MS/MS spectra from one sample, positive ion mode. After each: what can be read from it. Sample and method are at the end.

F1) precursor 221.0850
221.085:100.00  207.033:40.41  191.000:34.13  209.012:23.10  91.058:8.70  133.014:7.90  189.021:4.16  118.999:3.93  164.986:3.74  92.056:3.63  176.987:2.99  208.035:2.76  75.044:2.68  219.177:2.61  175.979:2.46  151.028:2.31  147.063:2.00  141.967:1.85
Likely siloxane background ion. Estimated probability 0.95. Elutes at 5.2 min.

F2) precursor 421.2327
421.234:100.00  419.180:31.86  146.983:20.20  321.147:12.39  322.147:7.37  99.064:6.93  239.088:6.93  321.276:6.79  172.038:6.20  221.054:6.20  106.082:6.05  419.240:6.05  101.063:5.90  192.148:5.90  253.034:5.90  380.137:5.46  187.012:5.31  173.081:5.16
Ion formula probably C18H39NaO7P+. Elutes at 5.2 min.

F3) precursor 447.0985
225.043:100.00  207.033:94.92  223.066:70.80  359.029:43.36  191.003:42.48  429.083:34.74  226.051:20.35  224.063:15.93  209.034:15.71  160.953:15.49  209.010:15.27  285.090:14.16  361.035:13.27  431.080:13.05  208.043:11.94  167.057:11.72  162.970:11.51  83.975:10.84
Likely siloxane background ion. A better scan would help confirm this. Estimated probability 0.93. Elutes at 5.2 min.

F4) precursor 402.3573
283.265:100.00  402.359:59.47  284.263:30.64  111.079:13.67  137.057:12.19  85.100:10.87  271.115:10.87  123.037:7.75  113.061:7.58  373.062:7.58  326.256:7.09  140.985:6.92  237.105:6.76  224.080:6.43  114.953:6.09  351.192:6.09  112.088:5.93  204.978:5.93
[M]+ of C23H48NO4; a weak lead is 2-hexadecanoyloxyethyl-bis(2-hydroxyethyl)-methylazanium, CCCCCCCCCCCCCCCC(=O)OCC[N+](C)(CCO)CCO or something close to it. A better scan would help confirm this. Estimated probability 0.64. Elutes at 5.2 min.
Peak assignments: m/z 402.359 C23H48NO4+ (precursor); m/z 283.265 C18H35O2+; m/z 113.061 C6H9O2+; m/z 85.100 C6H13+
Structure candidates, most likely first: 2-hexadecanoyloxyethyl-bis(2-hydroxyethyl)-methylazanium, CCCCCCCCCCCCCCCC(=O)OCC[N+](C)(CCO)CCO as [M]+ (0.64); 2-[2-[2-(methylamino)ethoxy]ethoxy]ethyl hexadecanoate, CCCCCCCCCCCCCCCC(=O)OCCOCCOCCNC as [M+H]+ (0.03); other (0.33)

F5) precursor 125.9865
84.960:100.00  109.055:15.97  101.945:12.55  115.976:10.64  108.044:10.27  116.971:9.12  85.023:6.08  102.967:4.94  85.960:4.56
Likely inorganic or metal-containing ion. Estimated probability 0.80. Elutes at 5.2 min.

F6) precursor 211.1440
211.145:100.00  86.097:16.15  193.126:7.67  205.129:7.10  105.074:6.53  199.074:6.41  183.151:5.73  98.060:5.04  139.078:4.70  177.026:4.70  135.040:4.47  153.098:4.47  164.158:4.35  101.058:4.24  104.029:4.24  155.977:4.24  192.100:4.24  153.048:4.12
Ion formula probably C11H19N2O2+. Elutes at 5.3 min.

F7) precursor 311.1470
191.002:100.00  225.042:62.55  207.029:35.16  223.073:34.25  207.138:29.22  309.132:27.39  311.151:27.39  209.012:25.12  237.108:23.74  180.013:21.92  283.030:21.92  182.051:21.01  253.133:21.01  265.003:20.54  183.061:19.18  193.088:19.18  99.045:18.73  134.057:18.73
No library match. Formula: undetermined. Low-mass fragments fit 99.045 C5H7O2+. Elutes at 5.3 min.

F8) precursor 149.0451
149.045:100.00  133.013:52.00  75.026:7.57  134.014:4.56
Ion formula probably C5H9O5+. A better scan would help confirm this. Estimated probability 0.83. Elutes at 5.4 min.
Peak assignments: m/z 149.045 C5H9O5+ (precursor); m/z 133.013 C4H5O5+ (loss of CH4)

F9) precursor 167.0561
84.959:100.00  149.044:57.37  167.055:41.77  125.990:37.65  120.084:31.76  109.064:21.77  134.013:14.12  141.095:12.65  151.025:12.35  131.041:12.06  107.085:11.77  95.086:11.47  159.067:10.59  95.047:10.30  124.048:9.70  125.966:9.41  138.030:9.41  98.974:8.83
Likely siloxane background ion. A better scan would help confirm this. Estimated probability 0.93. Elutes at 5.5 min.

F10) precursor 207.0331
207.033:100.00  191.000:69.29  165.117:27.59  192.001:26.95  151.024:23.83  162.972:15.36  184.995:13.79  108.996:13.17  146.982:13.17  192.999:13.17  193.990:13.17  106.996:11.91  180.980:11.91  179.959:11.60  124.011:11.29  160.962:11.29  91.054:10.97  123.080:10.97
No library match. Formula: undetermined. Low-mass fragments fit 91.054 C7H7+. Often a marker: 91.054 (benzyl or tropylium); isomers are possible. Elutes at 5.5 min.

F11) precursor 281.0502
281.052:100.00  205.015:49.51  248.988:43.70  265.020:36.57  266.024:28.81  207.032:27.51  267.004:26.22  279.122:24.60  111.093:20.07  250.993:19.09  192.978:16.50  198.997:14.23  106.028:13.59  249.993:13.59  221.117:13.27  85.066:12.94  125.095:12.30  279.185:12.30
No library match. Formula: undetermined. Low-mass fragments fit 85.066 C5H9O+. Elutes at 5.5 min.

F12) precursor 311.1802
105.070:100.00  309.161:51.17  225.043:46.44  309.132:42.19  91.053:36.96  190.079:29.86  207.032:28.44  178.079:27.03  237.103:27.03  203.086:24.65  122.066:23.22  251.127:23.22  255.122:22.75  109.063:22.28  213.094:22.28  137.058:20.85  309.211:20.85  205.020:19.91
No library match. Formula: undetermined. Low-mass fragments fit 105.070 C8H9+. Elutes at 5.5 min.

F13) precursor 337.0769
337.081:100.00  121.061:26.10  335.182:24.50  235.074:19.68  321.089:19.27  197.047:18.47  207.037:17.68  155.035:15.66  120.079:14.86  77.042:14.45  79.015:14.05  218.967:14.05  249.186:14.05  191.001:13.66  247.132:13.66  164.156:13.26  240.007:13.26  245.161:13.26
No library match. Formula: undetermined. Elutes at 5.6 min.

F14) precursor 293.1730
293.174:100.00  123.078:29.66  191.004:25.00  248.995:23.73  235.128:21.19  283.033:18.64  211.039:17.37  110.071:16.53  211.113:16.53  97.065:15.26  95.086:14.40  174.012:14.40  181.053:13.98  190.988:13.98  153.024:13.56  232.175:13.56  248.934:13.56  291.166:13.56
Ion formula probably C15H26NaO4+. Much of the strong signal is not assigned to this ion. Elutes at 5.6 min.

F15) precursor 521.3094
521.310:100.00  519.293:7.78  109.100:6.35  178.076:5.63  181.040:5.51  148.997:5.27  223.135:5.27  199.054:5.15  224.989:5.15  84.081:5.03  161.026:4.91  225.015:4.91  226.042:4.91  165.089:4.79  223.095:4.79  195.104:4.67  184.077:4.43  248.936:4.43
Likely siloxane background ion. A better scan would help confirm this. Estimated probability 0.93. Elutes at 5.7 min.

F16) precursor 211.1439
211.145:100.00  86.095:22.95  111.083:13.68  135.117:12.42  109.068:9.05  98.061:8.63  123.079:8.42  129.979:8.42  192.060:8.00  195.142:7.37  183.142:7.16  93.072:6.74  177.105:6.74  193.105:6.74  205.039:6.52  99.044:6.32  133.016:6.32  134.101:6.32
Ion formula probably C11H19N2O2+. A better scan would help confirm this. Elutes at 5.8 min.

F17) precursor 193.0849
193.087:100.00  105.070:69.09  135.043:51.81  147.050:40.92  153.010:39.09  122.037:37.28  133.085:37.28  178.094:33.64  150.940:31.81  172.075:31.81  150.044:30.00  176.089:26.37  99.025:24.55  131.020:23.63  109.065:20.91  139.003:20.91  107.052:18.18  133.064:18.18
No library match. Formula: undetermined. Neutral losses: C2H4O2 to 133.064. Low-mass fragments fit 105.070 C8H9+. Elutes at 5.8 min.

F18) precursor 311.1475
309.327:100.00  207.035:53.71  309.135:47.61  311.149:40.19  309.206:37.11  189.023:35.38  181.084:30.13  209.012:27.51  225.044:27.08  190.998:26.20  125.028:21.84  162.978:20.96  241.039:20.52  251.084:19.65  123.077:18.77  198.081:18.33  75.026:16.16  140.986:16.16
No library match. Formula: undetermined. Elutes at 5.8 min.

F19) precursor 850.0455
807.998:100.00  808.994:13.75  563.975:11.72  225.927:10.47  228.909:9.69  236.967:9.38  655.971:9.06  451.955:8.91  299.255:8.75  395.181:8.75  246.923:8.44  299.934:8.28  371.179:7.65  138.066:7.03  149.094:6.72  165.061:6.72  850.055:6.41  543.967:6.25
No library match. Formula: undetermined. Neutral losses: C3H6 to 807.998. Low-mass fragments fit 138.066 C6H8N3O+. Elutes at 5.9 min.

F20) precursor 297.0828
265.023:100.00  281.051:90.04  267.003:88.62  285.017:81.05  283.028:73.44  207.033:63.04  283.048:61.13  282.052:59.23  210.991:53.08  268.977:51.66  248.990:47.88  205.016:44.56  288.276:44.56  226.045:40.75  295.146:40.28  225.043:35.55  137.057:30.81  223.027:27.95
Ion formula probably C12H13F3N2NaO2+. A better scan would help confirm this. Much of the strong signal is not assigned to this ion. Elutes at 6.0 min.

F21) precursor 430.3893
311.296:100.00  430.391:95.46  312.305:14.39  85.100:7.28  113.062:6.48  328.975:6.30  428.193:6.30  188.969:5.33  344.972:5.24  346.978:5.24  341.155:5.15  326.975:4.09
Ion formula probably C25H52NO4+. Estimated probability 0.81. Elutes at 6.0 min.
Peak assignments: m/z 430.391 C25H52NO4+ (precursor); m/z 311.296 C20H39O2+

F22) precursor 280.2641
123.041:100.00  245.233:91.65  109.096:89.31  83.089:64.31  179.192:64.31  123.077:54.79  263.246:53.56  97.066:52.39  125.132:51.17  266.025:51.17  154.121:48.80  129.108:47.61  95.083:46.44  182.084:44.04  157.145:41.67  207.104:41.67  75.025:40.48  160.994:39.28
Ion formula probably C18H34NO+. Much of the strong signal is not assigned to this ion. Elutes at 6.0 min.

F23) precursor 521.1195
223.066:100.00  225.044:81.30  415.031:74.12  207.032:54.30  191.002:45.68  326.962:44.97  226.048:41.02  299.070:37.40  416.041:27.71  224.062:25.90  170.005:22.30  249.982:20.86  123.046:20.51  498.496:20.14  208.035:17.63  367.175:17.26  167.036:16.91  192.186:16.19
Likely siloxane background ion. A better scan would help confirm this. Estimated probability 0.93. Elutes at 6.0 min.

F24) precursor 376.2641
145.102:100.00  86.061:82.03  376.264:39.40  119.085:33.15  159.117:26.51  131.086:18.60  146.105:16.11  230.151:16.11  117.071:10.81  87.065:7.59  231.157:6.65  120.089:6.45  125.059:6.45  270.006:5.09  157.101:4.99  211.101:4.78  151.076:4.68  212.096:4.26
Ion C26H34NO+, likely [M+H]+ of C26H33NO; structure open. A better scan would help confirm this. Estimated probability 0.82. Elutes at 6.1 min.
Peak assignments: m/z 376.264 C26H34NO+ (precursor); m/z 159.117 C12H15+; m/z 157.101 C12H13+; m/z 145.102 C11H13+; m/z 131.086 C10H11+; m/z 119.085 C9H11+; m/z 86.061 C4H8NO+

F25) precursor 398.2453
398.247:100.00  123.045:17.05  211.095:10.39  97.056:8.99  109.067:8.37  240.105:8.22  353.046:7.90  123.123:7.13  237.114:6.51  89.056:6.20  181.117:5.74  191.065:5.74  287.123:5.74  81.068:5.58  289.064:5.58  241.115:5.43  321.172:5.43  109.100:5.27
Ion formula probably C26H33NNaO+. This ion alone may not settle the call. Elutes at 6.1 min.

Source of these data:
Species: Eggerthella lenta
Instrument: maXis
Preparation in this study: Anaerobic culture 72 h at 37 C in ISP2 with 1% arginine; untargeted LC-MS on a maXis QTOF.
Sample metadata: setting: anaerobic, 37 C; medium: ISP2 with 1% arginine; strain: DSM11767; method: maXis; time: 72 h
Project: UCSF E lenta cultures of 30 isolates
